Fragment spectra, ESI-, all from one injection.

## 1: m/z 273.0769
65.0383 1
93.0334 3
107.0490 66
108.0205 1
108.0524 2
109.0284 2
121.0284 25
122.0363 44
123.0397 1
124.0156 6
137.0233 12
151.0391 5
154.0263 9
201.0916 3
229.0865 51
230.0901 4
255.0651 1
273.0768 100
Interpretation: C15H13O5-; most likely C15H14O5 as [M-H]-. No structure assigned. Likely class: Stilbenes. (p = 0.98). Energy setting: 27.5.
Fragment ions: 122.0363 C7H6O2-•; 151.0391 C8H7O3-; 154.0263 C7H6O4-•; 229.0865 C14H13O3-; 273.0768 C15H13O5- (precursor)
Chance of each structure for C15H14O5 [M-H]-: 2-[2-(3,4-dihydroxyphenyl)ethyl]-6-hydroxybenzoic acid, O=C(O)c1c(O)cccc1CCc1ccc(O)c(O)c1 (9%); 5-[2-(2,5-dihydroxyphenyl)ethyl]-2-hydroxybenzoic acid, O=C(O)c1cc(CCc2cc(O)ccc2O)ccc1O (3%); something else (88%)

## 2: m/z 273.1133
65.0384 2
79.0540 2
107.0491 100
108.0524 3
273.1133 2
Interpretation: Composition C16H17O4-; not identified further. Energy setting: 27.5.

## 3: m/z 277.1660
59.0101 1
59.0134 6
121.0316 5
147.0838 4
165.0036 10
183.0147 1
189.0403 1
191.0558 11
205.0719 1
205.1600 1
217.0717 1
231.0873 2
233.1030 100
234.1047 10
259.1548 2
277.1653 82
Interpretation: Candidate ion formulas, none certain: C13H25O6- (51% of fragment height). The first would be C13H26O6 as [M-H]-. Assuming C13H25O6-: fragment formulas: 233.1030 C10H17O6-, 191.0558 C7H11O6-, 59.0134 C2H3O2-. Energy setting: 27.5.

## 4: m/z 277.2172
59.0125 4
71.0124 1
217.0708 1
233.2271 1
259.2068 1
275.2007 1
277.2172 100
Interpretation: Ion formula probably C18H29O2-. This spectrum alone may not be enough to confirm it. Energy setting: 27.5.

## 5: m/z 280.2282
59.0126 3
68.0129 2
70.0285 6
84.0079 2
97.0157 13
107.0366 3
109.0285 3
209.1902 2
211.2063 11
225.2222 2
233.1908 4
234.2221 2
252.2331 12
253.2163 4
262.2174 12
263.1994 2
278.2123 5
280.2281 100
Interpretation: Ion formula probably C17H30NO2-. (p = 0.84). Energy setting: 27.5.
Fragment ions: 107.0366 C6H5NO-•; 109.0285 C6H5O2-; 209.1902 C14H25O-; 211.2063 C14H27O-; 225.2222 C15H29O-; 233.1908 C16H25O-; 234.2221 C16H28N-; 252.2331 C16H30NO-; 253.2163 C16H29O2-; 262.2174 C17H28NO-; 280.2281 C17H30NO2- (precursor)

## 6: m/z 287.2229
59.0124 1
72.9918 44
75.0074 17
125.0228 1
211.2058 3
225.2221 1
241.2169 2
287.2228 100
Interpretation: Composition C16H31O4-; not identified further. Energy setting: 27.5.

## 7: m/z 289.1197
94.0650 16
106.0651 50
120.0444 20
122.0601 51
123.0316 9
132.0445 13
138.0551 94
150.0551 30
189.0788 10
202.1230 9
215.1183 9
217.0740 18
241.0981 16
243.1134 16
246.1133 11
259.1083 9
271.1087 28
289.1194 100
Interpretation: Losses from the precursor: H2O to 271.1087, HNCO to 246.1133, CH2O2 to 243.1134. Energy setting: 27.5.

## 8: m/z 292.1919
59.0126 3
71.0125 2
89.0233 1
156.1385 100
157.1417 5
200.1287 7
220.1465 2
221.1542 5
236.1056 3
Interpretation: [M-H]- of C17H27NO3, probably Nonivamide, CCCCCCCCC(=O)NCc1ccc(O)c(OC)c1. Likely class: Phenols. (p = 0.74). Energy setting: 27.5.
Fragment ions: 156.1385 C9H18NO-; 200.1287 C10H18NO3-; 221.1542 C14H21O2-
Chance of each structure for C17H27NO3 [M-H]-: Nonivamide, CCCCCCCCC(=O)NCc1ccc(O)c(OC)c1 (74%); Nordihydrocapsaicin, COc1cc(CNC(=O)CCCCCC(C)C)ccc1O (16%); something else (10%)

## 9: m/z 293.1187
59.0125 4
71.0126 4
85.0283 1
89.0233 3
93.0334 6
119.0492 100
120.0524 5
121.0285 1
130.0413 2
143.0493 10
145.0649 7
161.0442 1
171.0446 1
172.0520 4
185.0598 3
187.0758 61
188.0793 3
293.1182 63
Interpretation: C19H17O3-; most likely C19H18O3 as [M-H]-. No structure assigned. (p = 0.86). Energy setting: 27.5.
Fragment ions: 119.0492 C8H7O-; 143.0493 C10H7O-; 145.0649 C10H9O-; 187.0758 C12H11O2-; 293.1182 C19H17O3- (precursor)

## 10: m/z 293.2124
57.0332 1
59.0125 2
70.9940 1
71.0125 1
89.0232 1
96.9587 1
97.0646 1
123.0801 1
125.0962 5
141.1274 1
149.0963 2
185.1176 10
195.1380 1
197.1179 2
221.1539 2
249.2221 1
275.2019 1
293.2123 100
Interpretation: Losses from the precursor: H2O to 275.2019, CO2 to 249.2221. Energy setting: 27.5.

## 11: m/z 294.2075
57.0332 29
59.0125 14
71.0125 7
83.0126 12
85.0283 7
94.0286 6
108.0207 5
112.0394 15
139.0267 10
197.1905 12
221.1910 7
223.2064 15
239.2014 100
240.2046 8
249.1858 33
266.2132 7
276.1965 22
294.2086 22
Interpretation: Ion formula probably C17H28NO3-. (p = 0.83). Energy setting: 27.5.
Fragment ions: 112.0394 C5H6NO2-; 139.0267 C6H5NO3-•; 197.1905 C13H25O-; 221.1910 C15H25O-; 223.2064 C15H27O-; 239.2014 C15H27O2-; 249.1858 C16H25O2-; 266.2132 C16H28NO2-; 276.1965 C17H26NO2-; 294.2086 C17H28NO3- (precursor)

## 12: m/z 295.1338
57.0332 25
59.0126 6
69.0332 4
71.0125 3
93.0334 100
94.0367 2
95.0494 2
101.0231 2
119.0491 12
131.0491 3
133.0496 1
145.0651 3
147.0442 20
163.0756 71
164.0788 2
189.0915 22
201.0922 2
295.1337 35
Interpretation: C19H19O3-; most likely C19H20O3 as [M-H]-. No structure assigned. Energy setting: 27.5.

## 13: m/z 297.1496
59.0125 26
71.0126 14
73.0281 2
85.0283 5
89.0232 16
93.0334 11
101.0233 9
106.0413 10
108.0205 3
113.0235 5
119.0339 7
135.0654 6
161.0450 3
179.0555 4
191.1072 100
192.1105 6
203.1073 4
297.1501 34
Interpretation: [M-H]- of C19H22O3; probably 1,7-bis(4-hydroxyphenyl)heptan-3-one, O=C(CCCCc1ccc(O)cc1)CCc1ccc(O)cc1 or a near isomer. Likely class: Diarylheptanoids. (p = 0.71). Energy setting: 27.5.
Fragment ions: 113.0235 C5H5O3-; 191.1072 C12H15O2-; 203.1073 C13H15O2-; 297.1501 C19H21O3- (precursor)
Chance of each structure for C19H22O3 [M-H]-: 1,7-bis(4-hydroxyphenyl)heptan-3-one, O=C(CCCCc1ccc(O)cc1)CCc1ccc(O)cc1 (15%); something else (85%)

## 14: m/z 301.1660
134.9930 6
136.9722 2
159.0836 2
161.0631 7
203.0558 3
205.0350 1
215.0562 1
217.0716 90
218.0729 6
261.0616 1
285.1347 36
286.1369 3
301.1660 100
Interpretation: Candidate ion formulas, none certain: C15H25O6- (64% of fragment height). The first would be C15H26O6 as [M-H]-. Assuming C15H25O6-: peaks explained: 285.1347 C14H21O6-, 217.0716 C9H13O6-, 134.9930 C3H3O6-. Energy setting: 27.5.

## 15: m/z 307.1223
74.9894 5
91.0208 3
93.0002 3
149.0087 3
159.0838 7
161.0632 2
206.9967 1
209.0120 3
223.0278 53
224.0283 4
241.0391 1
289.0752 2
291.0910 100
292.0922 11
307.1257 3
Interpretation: Candidate ion formulas, none certain: C13H23O6S- (56% of fragment height). Energy setting: 27.5.

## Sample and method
Study organism: Dioscorea bulbifera
Mass spectrometer: Q Exactive
Dataset: Reference metabolome of Dioscorea bulbifera, several tissues, redundant spectra removed
